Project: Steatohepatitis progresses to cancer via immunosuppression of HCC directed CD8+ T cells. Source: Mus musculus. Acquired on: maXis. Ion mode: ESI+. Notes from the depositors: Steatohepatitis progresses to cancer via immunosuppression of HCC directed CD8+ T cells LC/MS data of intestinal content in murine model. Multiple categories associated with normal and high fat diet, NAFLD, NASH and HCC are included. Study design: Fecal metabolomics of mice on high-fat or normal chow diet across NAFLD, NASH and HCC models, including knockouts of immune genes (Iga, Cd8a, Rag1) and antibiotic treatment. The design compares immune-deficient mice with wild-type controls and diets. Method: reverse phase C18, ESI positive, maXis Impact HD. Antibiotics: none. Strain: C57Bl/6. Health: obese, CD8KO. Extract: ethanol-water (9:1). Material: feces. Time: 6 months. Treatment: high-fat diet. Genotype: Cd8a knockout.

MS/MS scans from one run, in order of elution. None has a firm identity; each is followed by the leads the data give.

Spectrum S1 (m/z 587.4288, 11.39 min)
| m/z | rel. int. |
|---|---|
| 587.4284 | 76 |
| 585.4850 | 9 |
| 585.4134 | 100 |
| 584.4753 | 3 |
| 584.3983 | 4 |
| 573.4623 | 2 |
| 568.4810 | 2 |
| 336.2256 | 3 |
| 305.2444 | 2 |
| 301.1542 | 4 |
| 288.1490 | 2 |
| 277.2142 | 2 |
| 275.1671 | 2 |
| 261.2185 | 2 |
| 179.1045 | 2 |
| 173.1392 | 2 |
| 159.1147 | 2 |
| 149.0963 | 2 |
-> C34H60NaO6+; most likely C34H60O6 as [M+Na]+. No structure assigned.

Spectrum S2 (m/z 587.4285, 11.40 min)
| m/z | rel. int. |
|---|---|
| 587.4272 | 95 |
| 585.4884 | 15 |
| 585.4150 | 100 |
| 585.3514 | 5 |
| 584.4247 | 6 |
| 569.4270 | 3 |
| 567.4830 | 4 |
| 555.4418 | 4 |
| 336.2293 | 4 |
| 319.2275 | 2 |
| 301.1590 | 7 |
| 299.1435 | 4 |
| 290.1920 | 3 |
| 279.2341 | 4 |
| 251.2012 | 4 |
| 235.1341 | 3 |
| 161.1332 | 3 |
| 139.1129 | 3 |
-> Candidate ion formulas, none certain: C36H59O6+, score 0.10. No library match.

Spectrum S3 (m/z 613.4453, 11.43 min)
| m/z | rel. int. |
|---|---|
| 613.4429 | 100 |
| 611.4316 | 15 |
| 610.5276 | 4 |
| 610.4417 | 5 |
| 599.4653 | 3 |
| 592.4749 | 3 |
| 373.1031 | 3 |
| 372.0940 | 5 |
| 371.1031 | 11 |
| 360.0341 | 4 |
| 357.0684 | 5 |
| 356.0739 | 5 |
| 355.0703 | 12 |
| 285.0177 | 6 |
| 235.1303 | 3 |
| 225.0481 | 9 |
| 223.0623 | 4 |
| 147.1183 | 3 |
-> By mass alone: 147.1183 C11H15+. Formula: undetermined. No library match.

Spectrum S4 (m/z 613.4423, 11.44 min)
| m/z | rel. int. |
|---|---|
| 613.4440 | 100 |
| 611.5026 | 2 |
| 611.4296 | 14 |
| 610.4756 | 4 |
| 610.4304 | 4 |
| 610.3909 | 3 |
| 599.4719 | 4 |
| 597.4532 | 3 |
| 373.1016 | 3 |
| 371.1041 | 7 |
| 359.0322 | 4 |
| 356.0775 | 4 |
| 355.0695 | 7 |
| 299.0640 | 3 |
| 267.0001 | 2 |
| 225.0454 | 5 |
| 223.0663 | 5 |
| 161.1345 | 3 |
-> Formula: undetermined. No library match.

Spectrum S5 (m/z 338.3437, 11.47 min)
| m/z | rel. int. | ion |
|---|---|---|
| 338.3442 | 100 | C22H44NO+ (precursor) |
| 336.3106 | 2 |  |
| 322.3199 | 4 |  |
| 321.3178 | 19 | C22H41O+ (NH3 lost) |
| 318.2983 | 6 |  |
| 303.3026 | 6 |  |
| 298.3148 | 5 | C19H40NO+ (C3H4 lost) |
| 254.2513 | 3 | C16H32NO+ (C6H12 lost) |
| 149.1327 | 3 | C11H17+ (C11H27NO lost) |
| 128.1081 | 6 | C7H14NO+ |
| 125.1333 | 3 | C9H17+ |
| 125.0945 | 5 |  |
| 114.0907 | 3 | C6H12NO+ |
| 111.1180 | 5 | C8H15+ |
| 100.0767 | 5 | C5H10NO+ |
| 97.1009 | 3 | C7H13+ |
| 83.0858 | 3 | C6H11+ |
| 81.0714 | 4 | C6H9+ |
-> A weak lead: FA 22:1 amide, C22H43NO, [M+H]+.

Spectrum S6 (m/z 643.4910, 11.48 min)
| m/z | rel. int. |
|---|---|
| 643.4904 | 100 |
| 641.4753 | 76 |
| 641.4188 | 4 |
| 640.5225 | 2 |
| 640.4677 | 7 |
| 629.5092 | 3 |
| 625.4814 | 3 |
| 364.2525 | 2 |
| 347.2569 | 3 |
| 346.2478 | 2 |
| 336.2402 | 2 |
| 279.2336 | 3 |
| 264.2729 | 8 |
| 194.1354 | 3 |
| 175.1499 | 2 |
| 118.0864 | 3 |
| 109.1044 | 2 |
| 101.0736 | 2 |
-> Candidate ion formulas, none certain: C35H67N2O8+, score 0.74. The first would be C35H66N2O8 as [M+H]+. Under C35H67N2O8+: fragment formulas: 625.4814 C35H65N2O7+, 118.0864 C5H12NO2+. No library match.

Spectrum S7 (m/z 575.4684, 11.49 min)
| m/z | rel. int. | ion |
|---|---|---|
| 575.4685 | 100 | C36H63O5+ (precursor) |
| 573.4559 | 96 |  |
| 573.3872 | 13 |  |
| 572.4258 | 20 |  |
| 559.4749 | 14 |  |
| 558.4627 | 25 |  |
| 557.4584 | 76 | C36H61O4+ (H2O lost) |
| 475.3811 | 20 | C30H51O4+ (C6H12O lost) |
| 461.3648 | 31 | C29H49O4+ (C7H14O lost) |
| 403.3599 | 12 | C27H47O2+ (C9H16O3 lost) |
| 389.3448 | 22 | C26H45O2+ (C10H18O3 lost) |
| 293.2174 | 11 |  |
| 279.2332 | 24 | C18H31O2+ |
| 277.2234 | 15 |  |
| 251.2025 | 12 | C16H27O2+ |
| 147.1179 | 19 | C11H15+ |
| 137.1333 | 13 | C10H17+ |
| 131.0869 | 13 | C10H11+ |
-> Tentative composition C36H63O5+.

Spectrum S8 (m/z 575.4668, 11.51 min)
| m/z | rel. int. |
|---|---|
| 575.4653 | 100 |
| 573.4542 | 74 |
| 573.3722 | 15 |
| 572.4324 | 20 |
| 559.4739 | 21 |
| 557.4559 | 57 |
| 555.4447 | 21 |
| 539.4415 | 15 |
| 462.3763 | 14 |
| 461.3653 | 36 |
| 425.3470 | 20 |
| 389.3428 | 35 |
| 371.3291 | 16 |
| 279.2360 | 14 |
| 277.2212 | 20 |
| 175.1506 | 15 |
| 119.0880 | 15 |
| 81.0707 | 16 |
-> Tentative composition C36H63O5+. This scan alone may not settle the call.

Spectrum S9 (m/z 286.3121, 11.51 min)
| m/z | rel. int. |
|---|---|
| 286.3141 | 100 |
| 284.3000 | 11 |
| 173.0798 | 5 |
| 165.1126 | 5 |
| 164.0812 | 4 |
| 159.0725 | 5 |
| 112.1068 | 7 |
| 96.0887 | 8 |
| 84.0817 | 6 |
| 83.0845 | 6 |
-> Tentative composition C18H40NO+. This scan alone may not settle the call.

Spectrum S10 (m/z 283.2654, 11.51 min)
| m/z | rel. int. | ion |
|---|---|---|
| 283.2672 | 100 | C18H35O2+ (precursor) |
| 266.1589 | 15 |  |
| 241.2156 | 16 | C15H29O2+ (C3H6 lost) |
| 237.2242 | 88 | C16H29O+ (C2H6O lost) |
| 219.2118 | 65 | C16H27+ (C2H8O2 lost) |
| 184.1461 | 21 |  |
| 162.1047 | 14 |  |
| 157.1615 | 13 |  |
| 154.1231 | 23 |  |
| 153.1319 | 13 |  |
| 149.1298 | 18 |  |
| 139.1492 | 15 | C10H19+ (C8H16O2 lost) |
| 135.1137 | 25 |  |
| 123.1182 | 13 | C9H15+ (C9H20O2 lost) |
| 113.1238 | 17 |  |
| 113.0994 | 16 |  |
| 111.0766 | 15 |  |
| 95.0802 | 17 |  |
-> Likely the lipid FA 16:1 ethyl ester (C18H34O2, [M+H]+).

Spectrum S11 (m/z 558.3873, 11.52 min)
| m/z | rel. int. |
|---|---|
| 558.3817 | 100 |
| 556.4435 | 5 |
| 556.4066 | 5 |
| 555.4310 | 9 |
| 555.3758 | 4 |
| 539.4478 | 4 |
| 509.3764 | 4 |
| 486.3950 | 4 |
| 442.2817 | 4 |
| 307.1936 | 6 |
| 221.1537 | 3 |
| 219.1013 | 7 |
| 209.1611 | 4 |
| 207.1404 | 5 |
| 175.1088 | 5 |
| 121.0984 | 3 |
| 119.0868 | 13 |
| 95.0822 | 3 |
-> By mass alone: 119.0868 C9H11+. Formula: undetermined. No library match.

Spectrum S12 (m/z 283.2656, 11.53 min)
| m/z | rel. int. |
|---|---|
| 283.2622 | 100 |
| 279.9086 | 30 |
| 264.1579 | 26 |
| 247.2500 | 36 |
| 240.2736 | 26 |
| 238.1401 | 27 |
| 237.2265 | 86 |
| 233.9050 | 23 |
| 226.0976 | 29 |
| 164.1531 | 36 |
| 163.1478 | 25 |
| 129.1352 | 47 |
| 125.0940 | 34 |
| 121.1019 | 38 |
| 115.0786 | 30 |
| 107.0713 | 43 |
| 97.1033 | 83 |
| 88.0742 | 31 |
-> Tentative composition C18H35O2+. This scan alone may not settle the call. Much of the strong signal is not assigned to this ion.

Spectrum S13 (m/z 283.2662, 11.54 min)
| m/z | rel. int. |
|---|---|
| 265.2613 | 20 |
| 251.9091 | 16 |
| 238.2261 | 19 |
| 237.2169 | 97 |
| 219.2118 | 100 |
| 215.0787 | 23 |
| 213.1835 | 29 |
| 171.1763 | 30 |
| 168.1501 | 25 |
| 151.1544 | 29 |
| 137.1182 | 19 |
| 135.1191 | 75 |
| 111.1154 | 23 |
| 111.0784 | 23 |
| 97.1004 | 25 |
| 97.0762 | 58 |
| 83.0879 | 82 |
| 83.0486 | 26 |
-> Formula: undetermined. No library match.

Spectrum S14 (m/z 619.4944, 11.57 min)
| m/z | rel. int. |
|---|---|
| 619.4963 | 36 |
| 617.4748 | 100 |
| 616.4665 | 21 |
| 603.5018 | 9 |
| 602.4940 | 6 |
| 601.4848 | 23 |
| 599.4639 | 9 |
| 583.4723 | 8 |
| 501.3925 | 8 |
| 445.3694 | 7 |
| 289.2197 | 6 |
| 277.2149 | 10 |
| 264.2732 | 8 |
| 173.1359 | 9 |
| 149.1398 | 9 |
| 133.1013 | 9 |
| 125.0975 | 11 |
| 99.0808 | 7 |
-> Tentative composition C38H67O6+.

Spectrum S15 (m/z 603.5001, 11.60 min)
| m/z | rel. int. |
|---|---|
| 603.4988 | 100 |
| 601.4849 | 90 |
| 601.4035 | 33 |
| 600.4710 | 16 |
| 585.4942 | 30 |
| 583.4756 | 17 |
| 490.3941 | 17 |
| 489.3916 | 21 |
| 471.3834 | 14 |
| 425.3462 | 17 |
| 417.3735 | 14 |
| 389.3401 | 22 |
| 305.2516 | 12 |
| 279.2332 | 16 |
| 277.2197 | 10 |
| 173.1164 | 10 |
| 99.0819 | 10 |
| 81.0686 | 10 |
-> Tentative composition C38H67O5+.
